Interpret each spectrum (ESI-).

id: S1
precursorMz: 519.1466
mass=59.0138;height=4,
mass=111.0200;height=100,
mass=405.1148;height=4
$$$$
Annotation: Formula candidates: C20H27N2O14-, score 0.87. Top candidate: [M-H]- of C20H28N2O14. Assuming C20H27N2O14-: peaks explained: 405.1148 C15H21N2O11-, 111.0200 C4H3N2O2-. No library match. Collision energy 27.5.

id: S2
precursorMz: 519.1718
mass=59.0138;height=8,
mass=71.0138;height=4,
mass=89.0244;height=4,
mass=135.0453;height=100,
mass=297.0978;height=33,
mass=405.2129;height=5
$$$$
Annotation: Ion C22H31O14-, likely [M+CH3COO]- of C20H28O12; structure open. Likely class: Organooxygen compounds. Collision energy 27.5.
Fragment ions: 59.0138 = C2H3O2- | 89.0244 = C3H5O3- | 135.0453 = C8H7O2- | 297.0978 = C14H17O7-

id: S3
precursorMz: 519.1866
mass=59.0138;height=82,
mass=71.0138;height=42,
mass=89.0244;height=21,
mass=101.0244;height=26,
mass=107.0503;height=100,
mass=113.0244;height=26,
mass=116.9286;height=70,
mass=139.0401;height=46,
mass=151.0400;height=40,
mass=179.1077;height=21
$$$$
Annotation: Best ion formula, uncertain: C26H31O11-. Collision energy 27.5.
Fragment ions: 59.0138 = C2H3O2- | 71.0138 = C3H3O2- | 89.0244 = C3H5O3- | 101.0244 = C4H5O3- | 107.0503 = C7H7O- | 113.0244 = C5H5O3- | 139.0401 = C7H7O3- | 151.0400 = C8H7O3- | 179.1077 = C11H15O2-

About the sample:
Organism listed for the study: Stemona japonica
MS platform: Q Exactive
Title: Reference metabolome of Stemona japonica, several tissues, redundant spectra removed
